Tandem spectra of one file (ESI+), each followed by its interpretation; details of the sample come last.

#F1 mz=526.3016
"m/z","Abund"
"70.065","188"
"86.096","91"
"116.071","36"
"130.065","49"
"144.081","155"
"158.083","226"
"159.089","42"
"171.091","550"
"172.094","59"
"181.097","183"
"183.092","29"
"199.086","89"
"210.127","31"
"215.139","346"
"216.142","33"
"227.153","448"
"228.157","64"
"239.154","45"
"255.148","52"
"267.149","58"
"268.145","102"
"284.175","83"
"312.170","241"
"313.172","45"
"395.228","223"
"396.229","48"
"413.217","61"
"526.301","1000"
Tentative composition C28H40N5O5+. Observed at 6.4 min.
Structure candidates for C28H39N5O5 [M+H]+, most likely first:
- 11% CC(C)CC1NC(C(=O)NCC(=O)N2CCCC2C(=O)NC(C(=O)O)C(C)C)Cc2c[nH]c3cccc1c23 (in silico)
- 89% other
Fragment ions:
- m/z 526.301 C28H40N5O5+ (precursor)
- m/z 413.217 C22H29N4O4+
- m/z 395.228 C19H31N4O5+
- m/z 312.170 C18H22N3O2+
- m/z 284.175 C17H22N3O+
- m/z 268.145 C16H18N3O+
- m/z 267.149 C17H19N2O+
- m/z 239.154 C16H19N2+
- m/z 227.153 C15H19N2+
- m/z 215.139 C10H19N2O3+
- m/z 210.127 C15H16N+
- m/z 199.086 C12H11N2O+
- m/z 183.092 C12H11N2+
- m/z 181.097 C9H13N2O2+
- m/z 171.091 C11H11N2+
- m/z 158.083 C10H10N2+•
- m/z 144.081 C10H10N+
- m/z 130.065 C9H8N+
- m/z 116.071 C5H10NO2+
- m/z 86.096 C5H12N+
- m/z 70.065 C4H8N+

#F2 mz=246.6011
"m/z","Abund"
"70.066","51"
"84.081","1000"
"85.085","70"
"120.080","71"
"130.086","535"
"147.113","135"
No confident match or formula. Observed at 6.1 min.

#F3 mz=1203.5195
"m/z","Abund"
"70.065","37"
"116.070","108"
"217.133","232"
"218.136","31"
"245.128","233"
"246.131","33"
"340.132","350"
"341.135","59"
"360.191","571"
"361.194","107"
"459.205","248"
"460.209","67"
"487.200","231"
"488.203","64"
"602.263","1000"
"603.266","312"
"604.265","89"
Ion formula C58H79N10O14S2+; adduct and structure open. Likely class: Polypeptides. Observed at 6.3 min.
Fragment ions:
- m/z 245.128 C14H17N2O2+
- m/z 217.133 C13H17N2O+
- m/z 116.070 C5H10NO2+

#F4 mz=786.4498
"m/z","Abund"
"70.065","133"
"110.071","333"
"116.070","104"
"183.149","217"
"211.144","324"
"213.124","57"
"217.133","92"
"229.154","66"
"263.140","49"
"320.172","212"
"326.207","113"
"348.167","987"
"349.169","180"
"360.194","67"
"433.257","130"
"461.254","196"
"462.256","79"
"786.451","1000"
Ion C38H60N9O9+, likely [M+H]+ of C38H59N9O9; structure open. Likely class: Polypeptides. Observed at 6.5 min.
Fragment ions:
- m/z 786.451 C38H60N9O9+ (precursor)
- m/z 433.257 C25H37O6+
- m/z 320.172 C15H22N5O3+
- m/z 229.154 C11H21N2O3+
- m/z 217.133 C13H17N2O+
- m/z 213.124 C10H17N2O3+
- m/z 211.144 C11H19N2O2+
- m/z 183.149 C10H19N2O+
- m/z 116.070 C5H10NO2+
- m/z 110.071 C5H8N3+
- m/z 70.065 C4H8N+

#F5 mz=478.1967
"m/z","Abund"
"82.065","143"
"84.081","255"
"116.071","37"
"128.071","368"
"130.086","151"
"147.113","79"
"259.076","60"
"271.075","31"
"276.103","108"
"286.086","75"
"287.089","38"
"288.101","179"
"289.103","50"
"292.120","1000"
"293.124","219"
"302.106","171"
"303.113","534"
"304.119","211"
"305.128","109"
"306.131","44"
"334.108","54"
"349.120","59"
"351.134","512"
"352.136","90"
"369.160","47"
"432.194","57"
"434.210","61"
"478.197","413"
Low-mass fragments fit 147.113 C6H15N2O2+, 130.086 C6H12NO2+, 128.071 C6H10NO2+, 84.081 C5H10N+, 82.065 C5H8N+. Possible markers: 84.081 (lysine or pipecolate immonium). Observed at 6.1 min.

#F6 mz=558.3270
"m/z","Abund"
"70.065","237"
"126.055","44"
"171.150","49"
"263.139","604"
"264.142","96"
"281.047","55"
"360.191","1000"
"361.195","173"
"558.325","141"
[M+H]+ of C29H43N5O6; probably CC(C)C(N)C(=O)NC(C(=O)N1CCCC1C(=O)N1CCCC1C(=O)NC(Cc1ccccc1)C(=O)O)C(C)C or a near isomer. Likely class: Polypeptides. Observed at 6.0 min.
Structure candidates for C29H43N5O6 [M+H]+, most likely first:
- 79% CC(C)C(N)C(=O)NC(C(=O)N1CCCC1C(=O)N1CCCC1C(=O)NC(Cc1ccccc1)C(=O)O)C(C)C
- 21% other
Fragment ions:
- m/z 558.325 C29H44N5O6+ (precursor)
- m/z 360.191 C19H26N3O4+
- m/z 263.139 C14H19N2O3+
- m/z 171.150 C9H19N2O+
- m/z 126.055 C6H8NO2+
- m/z 70.065 C4H8N+

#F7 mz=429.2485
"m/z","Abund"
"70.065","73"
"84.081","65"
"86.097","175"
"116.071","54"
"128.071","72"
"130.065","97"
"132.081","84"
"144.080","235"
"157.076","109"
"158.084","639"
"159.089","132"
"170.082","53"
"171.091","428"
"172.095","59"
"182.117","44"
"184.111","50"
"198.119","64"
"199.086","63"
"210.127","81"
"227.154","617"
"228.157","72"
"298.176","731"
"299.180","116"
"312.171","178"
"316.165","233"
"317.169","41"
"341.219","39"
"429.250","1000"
Ion C23H33N4O4+, likely [M+H]+ of C23H32N4O4; structure open. Observed at 6.5 min.
Fragment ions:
- m/z 429.250 C23H33N4O4+ (precursor)
- m/z 341.219 C16H29N4O4+ (C7H4 lost)
- m/z 316.165 C17H22N3O3+
- m/z 312.171 C20H24O3+•
- m/z 298.176 C14H24N3O4+
- m/z 227.154 C15H19N2+
- m/z 210.127 C15H16N+
- m/z 199.086 C12H11N2O+
- m/z 184.111 C13H14N+
- m/z 182.117 C10H16NO2+
- m/z 171.091 C11H11N2+
- m/z 158.084 C10H10N2+•
- m/z 157.076 C10H9N2+
- m/z 144.080 C10H10N+
- m/z 132.081 C9H10N+
- m/z 130.065 C9H8N+
- m/z 128.071 C6H10NO2+
- m/z 116.071 C5H10NO2+
- m/z 86.097 C5H12N+
- m/z 84.081 C5H10N+
- m/z 70.065 C4H8N+

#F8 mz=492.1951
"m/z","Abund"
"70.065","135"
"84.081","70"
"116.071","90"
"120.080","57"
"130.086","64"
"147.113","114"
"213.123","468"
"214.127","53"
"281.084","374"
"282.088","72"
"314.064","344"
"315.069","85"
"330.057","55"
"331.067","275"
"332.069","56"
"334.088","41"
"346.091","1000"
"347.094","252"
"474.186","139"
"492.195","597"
Losses from the precursor: H2O to 474.186. Low-mass fragments fit 147.113 C6H15N2O2+, 130.086 C6H12NO2+, 116.071 C5H10NO2+, 84.081 C5H10N+, 70.065 C4H8N+. Formula candidates: C22H35N3NaO4S2+ (score 0.08, explains 91%). Observed at 6.1 min.

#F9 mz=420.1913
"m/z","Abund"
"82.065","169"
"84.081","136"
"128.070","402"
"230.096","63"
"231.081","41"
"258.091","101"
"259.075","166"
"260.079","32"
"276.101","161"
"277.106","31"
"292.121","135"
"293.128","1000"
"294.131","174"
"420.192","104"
Ion C24H26N3O4+, likely [M+H]+ of C24H25N3O4; structure open. Likely class: Naphthalenes. Observed at 6.0 min.
Fragment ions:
- m/z 420.192 C24H26N3O4+ (precursor)
- m/z 293.128 C18H17N2O2+
- m/z 292.121 C18H16N2O2+•
- m/z 276.101 C18H14NO2+
- m/z 259.075 C18H11O2+
- m/z 258.091 C18H12NO+
- m/z 231.081 C17H11O+
- m/z 230.096 C17H12N+
- m/z 128.070 C6H10NO2+
- m/z 84.081 C5H10N+
- m/z 82.065 C5H8N+

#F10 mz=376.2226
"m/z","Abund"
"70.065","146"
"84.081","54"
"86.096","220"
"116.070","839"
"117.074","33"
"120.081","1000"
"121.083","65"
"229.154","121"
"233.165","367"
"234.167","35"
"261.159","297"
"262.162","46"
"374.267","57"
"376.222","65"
Tentatively Leu-Phe-Pro, CC(C)CC(N)C(=O)NC(Cc1ccccc1)C(=O)N1CCCC1C(=O)O or a related isomer (C20H29N3O4, [M+H]+). Observed at 6.0 min.
Structure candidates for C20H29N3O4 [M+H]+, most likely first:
- 25% Leu-Phe-Pro, CC(C)CC(N)C(=O)NC(Cc1ccccc1)C(=O)N1CCCC1C(=O)O
- 9% Ile-Phe-Pro, CCC(C)C(N)C(=O)NC(Cc1ccccc1)C(=O)N1CCCC1C(=O)O
- 4% Phe-Leu-Pro, CC(C)CC(NC(=O)C(N)Cc1ccccc1)C(=O)N1CCCC1C(=O)O
- 4% Phe-Ile-Pro, CCC(C)C(NC(=O)C(N)Cc1ccccc1)C(=O)N1CCCC1C(=O)O
- 58% other
Fragment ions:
- m/z 376.222 C20H30N3O4+ (precursor)
- m/z 261.159 C15H21N2O2+
- m/z 233.165 C14H21N2O+
- m/z 229.154 C11H21N2O3+
- m/z 120.081 C8H10N+
- m/z 116.070 C5H10NO2+
- m/z 86.096 C5H12N+
- m/z 84.081 C5H10N+
- m/z 70.065 C4H8N+

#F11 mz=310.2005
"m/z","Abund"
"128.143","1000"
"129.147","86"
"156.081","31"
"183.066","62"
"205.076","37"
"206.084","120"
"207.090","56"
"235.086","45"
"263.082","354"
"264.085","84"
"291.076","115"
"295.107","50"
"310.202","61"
Tentative composition C17H28NO4+. Observed at 6.5 min.
Fragment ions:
- m/z 310.202 C17H28NO4+ (precursor)
- m/z 183.066 C9H11O4+
- m/z 128.143 C8H18N+

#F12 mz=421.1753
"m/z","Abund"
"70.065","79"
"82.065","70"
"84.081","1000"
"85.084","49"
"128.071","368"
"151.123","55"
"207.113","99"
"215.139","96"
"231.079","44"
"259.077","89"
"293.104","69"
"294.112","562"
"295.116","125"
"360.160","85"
Low-mass fragments fit 151.123 C9H15N2+, 128.071 C6H10NO2+, 84.081 C5H10N+, 82.065 C5H8N+, 70.065 C4H8N+. Possible markers: 84.081 (lysine or pipecolate immonium). Observed at 6.4 min.

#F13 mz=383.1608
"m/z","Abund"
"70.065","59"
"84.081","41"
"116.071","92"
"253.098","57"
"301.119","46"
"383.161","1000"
Ion C16H28N2NaO5S+, likely [M+Na]+ of C16H28N2O5S; structure open. This ion alone may not settle the call. Observed at 6.2 min.
Fragment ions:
- m/z 383.161 C16H28N2NaO5S+ (precursor)
- m/z 301.119 C11H22N2NaO4S+ (C5H6O lost)
- m/z 253.098 C10H18N2NaO2S+
- m/z 116.071 C5H10NO2+
- m/z 84.081 C5H10N+
- m/z 70.065 C4H8N+

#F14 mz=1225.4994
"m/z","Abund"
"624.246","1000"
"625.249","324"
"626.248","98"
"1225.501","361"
Ion formula C58H78N10NaO14S2+; adduct and structure open. This ion alone may not settle the call. Much of the strong signal is not assigned to this ion. Observed at 6.3 min.

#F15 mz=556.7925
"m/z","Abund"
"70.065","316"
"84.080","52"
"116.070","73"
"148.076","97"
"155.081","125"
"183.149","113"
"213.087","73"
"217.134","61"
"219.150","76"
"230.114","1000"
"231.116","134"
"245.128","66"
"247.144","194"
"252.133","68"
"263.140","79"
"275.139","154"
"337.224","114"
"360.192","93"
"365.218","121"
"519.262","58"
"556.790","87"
Low-mass fragments fit 155.081 C7H11N2O2+, 116.070 C5H10NO2+, 84.080 C5H10N+, 70.065 C4H8N+. Possible markers: 70.065 (proline immonium). Observed at 6.5 min.

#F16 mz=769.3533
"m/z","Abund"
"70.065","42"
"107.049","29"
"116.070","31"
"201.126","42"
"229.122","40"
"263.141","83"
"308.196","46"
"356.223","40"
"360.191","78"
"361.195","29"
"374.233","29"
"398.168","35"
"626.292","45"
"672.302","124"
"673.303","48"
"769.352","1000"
Ion C39H50N6NaO9+, likely [M+Na]+ of C39H50N6O9; structure open. This ion alone may not settle the call. Observed at 6.5 min.
Fragment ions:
- m/z 769.352 C39H50N6NaO9+ (precursor)
- m/z 672.302 C36H42N5O8+ (C3H8NNaO lost)
- m/z 398.168 C19H25N3NaO5+
- m/z 360.191 C19H26N3O4+
- m/z 356.223 C22H30NO3+
- m/z 308.196 C16H26N3O3+
- m/z 263.141 C17H20NaO+
- m/z 229.122 C15H17O2+
- m/z 201.126 C14H17O+
- m/z 116.070 C5H10NO2+
- m/z 107.049 C7H7O+
- m/z 70.065 C4H8N+

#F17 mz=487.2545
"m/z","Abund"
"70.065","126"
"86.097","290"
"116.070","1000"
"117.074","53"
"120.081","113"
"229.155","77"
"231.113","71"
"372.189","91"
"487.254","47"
Tentative composition C25H35N4O6+. Observed at 6.4 min.
Structure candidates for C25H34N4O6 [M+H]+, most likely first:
- 14% CC(C)CC(NC(=O)C(Cc1ccccc1)NC(=O)C1CCC(=O)N1)C(=O)N1CCCC1C(=O)O (in silico)
- 86% other
Fragment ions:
- m/z 487.254 C25H35N4O6+ (precursor)
- m/z 231.113 C13H15N2O2+
- m/z 120.081 C8H10N+
- m/z 116.070 C5H10NO2+
- m/z 86.097 C5H12N+
- m/z 70.065 C4H8N+

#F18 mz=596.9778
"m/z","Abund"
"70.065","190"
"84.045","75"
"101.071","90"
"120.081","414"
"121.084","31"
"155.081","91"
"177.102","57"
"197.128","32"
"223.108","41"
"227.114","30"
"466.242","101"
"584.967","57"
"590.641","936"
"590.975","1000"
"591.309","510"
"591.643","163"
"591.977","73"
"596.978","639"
Low-mass fragments fit 155.081 C7H11N2O2+, 120.081 C8H10N+, 101.071 C4H9N2O+, 84.045 C4H6NO+, 70.065 C4H8N+. Possible markers: 120.081 (phenylalanine immonium), 70.065 (proline immonium). Observed at 6.2 min.

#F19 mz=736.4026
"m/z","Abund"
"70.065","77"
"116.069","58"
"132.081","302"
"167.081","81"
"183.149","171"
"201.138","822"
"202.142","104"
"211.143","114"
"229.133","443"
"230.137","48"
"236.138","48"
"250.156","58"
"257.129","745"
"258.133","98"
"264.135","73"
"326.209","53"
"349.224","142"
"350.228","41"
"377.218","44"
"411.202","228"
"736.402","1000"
Tentative composition C38H54N7O8+. Observed at 6.1 min.
Fragment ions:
- m/z 736.402 C38H54N7O8+ (precursor)
- m/z 349.224 C20H31NO4+•
- m/z 326.209 C17H24N7+
- m/z 257.129 C15H17N2O2+
- m/z 250.156 C13H20N3O2+
- m/z 229.133 C14H17N2O+
- m/z 211.143 C11H19N2O2+
- m/z 201.138 C13H17N2+
- m/z 183.149 C10H19N2O+
- m/z 167.081 C8H11N2O2+
- m/z 132.081 C9H10N+
- m/z 70.065 C4H8N+

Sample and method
Species: Burkholderia
Mass spectrometer: impact
Extract: solid-phase extraction
Time: 48 h
Strain: Burkholderia multivorans CF-1
Medium: LB
Study: Burkholderia trimethoprim LB
Accession: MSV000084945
